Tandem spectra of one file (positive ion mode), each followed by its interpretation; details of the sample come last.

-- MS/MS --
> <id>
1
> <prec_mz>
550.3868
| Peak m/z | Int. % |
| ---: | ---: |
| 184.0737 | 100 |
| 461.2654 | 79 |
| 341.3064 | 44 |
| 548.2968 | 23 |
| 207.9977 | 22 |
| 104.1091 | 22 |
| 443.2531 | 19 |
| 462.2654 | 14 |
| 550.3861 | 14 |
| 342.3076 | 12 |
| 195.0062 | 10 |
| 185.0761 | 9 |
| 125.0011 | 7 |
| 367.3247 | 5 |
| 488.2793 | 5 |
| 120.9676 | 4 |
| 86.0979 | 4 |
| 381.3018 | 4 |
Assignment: [M+H]+ of LPC 20:1, C28H56NO7P. Much of the strong signal is not assigned to this ion. Retention time: 436 s.

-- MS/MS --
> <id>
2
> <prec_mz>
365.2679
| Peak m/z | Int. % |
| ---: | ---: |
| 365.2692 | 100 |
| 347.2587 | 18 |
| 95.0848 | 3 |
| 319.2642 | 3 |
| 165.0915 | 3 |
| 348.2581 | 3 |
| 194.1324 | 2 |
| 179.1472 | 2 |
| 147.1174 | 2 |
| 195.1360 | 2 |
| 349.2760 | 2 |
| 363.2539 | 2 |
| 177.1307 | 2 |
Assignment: Ion C22H37O4+, likely [M+H]+ of C22H36O4; structure open. Retention time: 406 s.
Ranked candidates for C22H36O4 [M+H]+: 6-dodecanoyl-2,2,4,4-tetramethylcyclohexane-1,3,5-trione, CCCCCCCCCCCC(=O)C1C(=O)C(C)(C)C(=O)C(C)(C)C1=O: 0.07; 2,4-dihydroxy-6-pentadecylbenzoic acid, CCCCCCCCCCCCCCCc1cc(O)cc(O)c1C(=O)O: 0.03; something else: 0.90
Peak assignments: 365.2692 C22H37O4+ (precursor); 347.2587 C22H35O3+; 319.2642 C21H35O2+; 194.1324 C12H18O2+•; 165.0915 C10H13O2+; 147.1174 C11H15+

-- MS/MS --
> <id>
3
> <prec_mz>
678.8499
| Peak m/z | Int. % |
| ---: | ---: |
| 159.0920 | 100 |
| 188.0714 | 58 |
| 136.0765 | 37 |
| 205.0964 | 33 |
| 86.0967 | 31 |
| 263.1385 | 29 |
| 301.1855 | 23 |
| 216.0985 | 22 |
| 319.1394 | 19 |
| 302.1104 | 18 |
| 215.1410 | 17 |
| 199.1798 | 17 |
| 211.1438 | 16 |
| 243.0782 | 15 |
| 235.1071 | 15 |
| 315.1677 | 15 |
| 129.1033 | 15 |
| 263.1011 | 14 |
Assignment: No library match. No confident formula. Small ions: 159.0920 C10H11N2+, 86.0967 C5H12N+. Commonly read as 159.0920 (tryptophan immonium), 86.0967 (leucine or isoleucine immonium), though other structures fit. Retention time: 250 s.

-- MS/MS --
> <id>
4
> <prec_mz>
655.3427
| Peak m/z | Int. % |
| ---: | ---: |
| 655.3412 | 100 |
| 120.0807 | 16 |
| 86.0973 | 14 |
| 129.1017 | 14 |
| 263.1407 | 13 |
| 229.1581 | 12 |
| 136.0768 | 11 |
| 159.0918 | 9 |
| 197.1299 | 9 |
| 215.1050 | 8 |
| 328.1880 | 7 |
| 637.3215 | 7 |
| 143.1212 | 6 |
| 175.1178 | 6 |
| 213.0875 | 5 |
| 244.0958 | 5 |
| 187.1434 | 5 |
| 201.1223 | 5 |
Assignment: Ion C31H48N6NaO8+, likely [M+Na]+ of C31H48N6O8; structure open. Likely class: Polypeptides. Another ion of the same compound would help confirm this. Retention time: 259 s.
Peak assignments: 229.1581 C14H22NaO+; 201.1223 C7H18N2NaO3+; 159.0918 C10H11N2+; 136.0768 C8H10NO+; 86.0973 C5H12N+

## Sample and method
Sample origin: Kyphosus
MS platform: maXis
Method: polar C18, ESI positive, DDA, maXis HD
Extract: 50% MeOH/H2O
Material: gut digesta
Gut section: pyloric caeca
Project: Fishgut Samples from Kona June 2019
